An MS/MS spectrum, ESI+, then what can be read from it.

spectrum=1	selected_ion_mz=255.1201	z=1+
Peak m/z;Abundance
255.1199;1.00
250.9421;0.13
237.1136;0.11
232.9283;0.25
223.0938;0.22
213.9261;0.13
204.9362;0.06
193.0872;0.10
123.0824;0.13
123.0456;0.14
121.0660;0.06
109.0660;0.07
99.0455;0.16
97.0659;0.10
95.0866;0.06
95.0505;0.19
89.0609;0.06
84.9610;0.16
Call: Best ion formula, uncertain: C11H20NaO5+. The call may need more than this one scan. It comes off at 1.4 min.

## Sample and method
Listed for the study as a whole: Homo sapiens, environmental samples
Acquired on: Orbitrap (Q-Exactive)
Preparation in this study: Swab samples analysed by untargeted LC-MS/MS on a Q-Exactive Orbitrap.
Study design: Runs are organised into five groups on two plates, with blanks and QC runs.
Run details: material: swab
